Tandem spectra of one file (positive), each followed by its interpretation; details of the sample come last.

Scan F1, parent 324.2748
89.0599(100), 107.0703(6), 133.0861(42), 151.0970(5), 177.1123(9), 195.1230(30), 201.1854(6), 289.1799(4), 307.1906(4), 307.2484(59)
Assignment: [M+NH4]+ of C16H34O5, probably CCCCCCCCOCCOCCOCCOCCO. Estimated probability 0.71. Retention time: 9.4 min.
Chance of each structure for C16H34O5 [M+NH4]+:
CCCCCCCCOCCOCCOCCOCCO (71%)
something else (29%)
Annotated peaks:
m/z 89.0599 C4H9O2+
m/z 107.0703 C4H11O3+
m/z 133.0861 C6H13O3+
m/z 151.0970 C6H15O4+
m/z 177.1123 C8H17O4+
m/z 195.1230 C8H19O5+
m/z 307.2484 C16H35O5+

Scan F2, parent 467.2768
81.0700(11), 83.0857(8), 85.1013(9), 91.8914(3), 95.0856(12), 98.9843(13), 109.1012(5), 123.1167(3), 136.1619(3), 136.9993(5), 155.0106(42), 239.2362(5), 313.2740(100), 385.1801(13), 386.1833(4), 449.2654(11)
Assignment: Tentative composition C22H44O8P+. Estimated probability 0.68. Retention time: 9.9 min.
Annotated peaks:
m/z 81.0700 C6H9+
m/z 83.0857 C6H11+
m/z 85.1013 C6H13+
m/z 95.0856 C7H11+
m/z 98.9843 H4O4P+
m/z 109.1012 C8H13+
m/z 136.9993 C3H6O4P+
m/z 155.0106 C3H8O5P+
m/z 239.2362 C16H31O+
m/z 313.2740 C19H37O3+
m/z 449.2654 C22H42O7P+

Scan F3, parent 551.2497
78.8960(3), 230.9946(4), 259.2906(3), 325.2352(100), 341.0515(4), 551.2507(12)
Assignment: Likely the lipid SQMG 14:0 (C23H44O11S, [M+Na]+). Estimated probability 0.78. Retention time: 10.1 min.
Annotated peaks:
m/z 230.9946 C6H8NaO6S+
m/z 325.2352 C17H34NaO4+
m/z 551.2507 C23H44NaO11S+ precursor

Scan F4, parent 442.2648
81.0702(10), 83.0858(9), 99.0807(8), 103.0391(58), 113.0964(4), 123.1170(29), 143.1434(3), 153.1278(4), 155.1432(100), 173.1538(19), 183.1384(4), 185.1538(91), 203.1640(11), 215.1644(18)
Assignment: Likely formula C19H36O10 ([M+NH4]+, ion C19H40NO10+). Estimated probability 0.86. Retention time: 10.3 min.
Annotated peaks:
m/z 81.0702 C6H9+
m/z 83.0858 C6H11+
m/z 99.0807 C6H11O+
m/z 103.0391 C4H7O3+
m/z 123.1170 C9H15+
m/z 155.1432 C10H19O+
m/z 173.1538 C10H21O2+
m/z 183.1384 C11H19O2+
m/z 185.1538 C11H21O2+
m/z 203.1640 C11H23O3+
m/z 215.1644 C12H23O3+

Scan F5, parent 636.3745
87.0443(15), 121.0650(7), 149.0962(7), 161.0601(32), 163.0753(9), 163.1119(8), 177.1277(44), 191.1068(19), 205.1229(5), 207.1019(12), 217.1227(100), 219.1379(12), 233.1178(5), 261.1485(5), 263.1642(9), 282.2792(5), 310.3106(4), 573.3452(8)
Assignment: Tentative composition C34H54NO10+. Estimated probability 0.68. Retention time: 10.4 min.
Annotated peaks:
m/z 87.0443 C4H7O2+
m/z 121.0650 C8H9O+
m/z 149.0962 C10H13O+
m/z 161.0601 C10H9O2+
m/z 163.0753 C10H11O2+
m/z 163.1119 C11H15O+
m/z 177.1277 C12H17O+
m/z 191.1068 C12H15O2+
m/z 205.1229 C13H17O2+
m/z 207.1019 C12H15O3+
m/z 217.1227 C14H17O2+
m/z 219.1379 C14H19O2+
m/z 233.1178 C14H17O3+
m/z 261.1485 C16H21O3+
m/z 263.1642 C16H23O3+
m/z 282.2792 C18H36NO+
m/z 310.3106 C20H40NO+

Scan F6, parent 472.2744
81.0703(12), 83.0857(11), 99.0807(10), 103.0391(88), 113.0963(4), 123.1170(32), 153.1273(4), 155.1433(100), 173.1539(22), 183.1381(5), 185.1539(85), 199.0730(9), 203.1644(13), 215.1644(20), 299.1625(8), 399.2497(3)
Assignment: Likely formula C20H38O11 ([M+NH4]+, ion C20H42NO11+). Estimated probability 0.86. Retention time: 10.4 min.
Annotated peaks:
m/z 81.0703 C6H9+
m/z 83.0857 C6H11+
m/z 99.0807 C6H11O+
m/z 103.0391 C4H7O3+
m/z 123.1170 C9H15+
m/z 153.1273 C10H17O+
m/z 155.1433 C10H19O+
m/z 173.1539 C10H21O2+
m/z 183.1381 C11H19O2+
m/z 185.1539 C11H21O2+
m/z 203.1644 C11H23O3+
m/z 215.1644 C12H23O3+

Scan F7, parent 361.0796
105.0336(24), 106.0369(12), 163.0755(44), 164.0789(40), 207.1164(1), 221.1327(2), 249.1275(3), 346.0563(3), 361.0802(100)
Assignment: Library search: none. Candidate ion formulas, none certain: C13H18N2O8P+ (70% of fragment height); C18H14N2NaO5+ (70% of fragment height). If right, neutral C13H17N2O8P, [M+H]+. Under C13H18N2O8P+: assigned ions: 163.0755 C10H11O2+, 105.0336 C7H5O+. Retention time: 10.4 min.

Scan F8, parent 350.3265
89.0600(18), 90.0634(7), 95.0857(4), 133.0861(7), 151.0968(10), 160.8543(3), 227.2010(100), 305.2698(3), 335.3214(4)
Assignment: Tentative composition C19H44NO4+. This scan alone may not settle the call. Much of the strong signal is not assigned to this ion. Retention time: 10.6 min.

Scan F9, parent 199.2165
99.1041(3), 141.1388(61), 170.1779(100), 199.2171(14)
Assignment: Tentative composition C12H27N2+. Estimated probability 0.51. Retention time: 10.6 min.
Annotated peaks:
m/z 141.1388 C8H17N2+
m/z 199.2171 C12H27N2+ precursor

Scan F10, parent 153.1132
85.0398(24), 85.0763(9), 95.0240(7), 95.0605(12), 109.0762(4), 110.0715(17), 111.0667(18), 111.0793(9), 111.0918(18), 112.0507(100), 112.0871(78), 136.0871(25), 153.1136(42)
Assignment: Composition C7H13N4+; not identified further. Estimated probability 0.99. Retention time: 10.9 min.
Annotated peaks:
m/z 85.0763 C4H9N2+
m/z 95.0605 C5H7N2+
m/z 109.0762 C6H9N2+
m/z 110.0715 C5H8N3+
m/z 111.0667 C4H7N4+
m/z 111.0918 C6H11N2+
m/z 112.0871 C5H10N3+
m/z 136.0871 C7H10N3+
m/z 153.1136 C7H13N4+ precursor

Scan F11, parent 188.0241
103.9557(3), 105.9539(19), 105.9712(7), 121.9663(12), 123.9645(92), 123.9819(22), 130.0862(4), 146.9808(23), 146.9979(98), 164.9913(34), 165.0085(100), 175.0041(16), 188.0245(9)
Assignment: Likely iron adduct ion: FeC5H12N2O2+. Estimated probability 0.81. Retention time: 13.0 min.

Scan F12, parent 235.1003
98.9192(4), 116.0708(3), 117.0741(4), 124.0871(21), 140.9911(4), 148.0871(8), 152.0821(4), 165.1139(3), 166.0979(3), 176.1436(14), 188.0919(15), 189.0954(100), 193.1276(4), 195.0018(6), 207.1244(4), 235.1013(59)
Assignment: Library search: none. No formula scored well. Precursor loses CH2O2 to 189.0954. Small ions: 148.0871 C8H10N3+, 124.0871 C6H10N3+. Retention time: 13.0 min.

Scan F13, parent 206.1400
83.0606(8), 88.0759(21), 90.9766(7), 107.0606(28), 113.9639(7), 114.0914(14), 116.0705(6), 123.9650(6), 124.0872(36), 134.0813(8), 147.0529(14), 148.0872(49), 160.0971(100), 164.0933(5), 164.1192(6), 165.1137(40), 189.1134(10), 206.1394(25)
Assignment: Tentative composition C9H20NO4+. Retention time: 13.0 min.

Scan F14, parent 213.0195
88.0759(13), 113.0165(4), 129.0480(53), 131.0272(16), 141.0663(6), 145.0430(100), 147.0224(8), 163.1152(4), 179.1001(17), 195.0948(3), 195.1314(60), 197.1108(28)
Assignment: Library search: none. No formula scored well. Retention time: 13.0 min.

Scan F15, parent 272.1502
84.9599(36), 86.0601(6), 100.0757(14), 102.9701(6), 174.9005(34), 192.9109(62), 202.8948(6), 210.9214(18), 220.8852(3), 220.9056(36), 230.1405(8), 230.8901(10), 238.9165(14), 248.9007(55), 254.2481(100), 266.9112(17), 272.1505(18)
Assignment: Likely inorganic or metal-containing ion. Estimated probability 0.80. Retention time: 13.0 min.

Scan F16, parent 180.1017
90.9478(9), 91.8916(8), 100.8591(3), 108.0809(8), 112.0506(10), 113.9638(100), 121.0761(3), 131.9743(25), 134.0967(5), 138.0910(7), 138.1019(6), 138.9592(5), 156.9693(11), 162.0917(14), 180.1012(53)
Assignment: Composition C10H14NO2+; not identified further. This scan alone may not settle the call. Much of the strong signal is not assigned to this ion. Retention time: 13.0 min.

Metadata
Source given for the study: Ocean Environmental Samples
MS platform: Q Exactive
Method: Q Exactive LC-MS
Data set: 220420 PlumesBlooms EnvMetabOrbi
MassIVE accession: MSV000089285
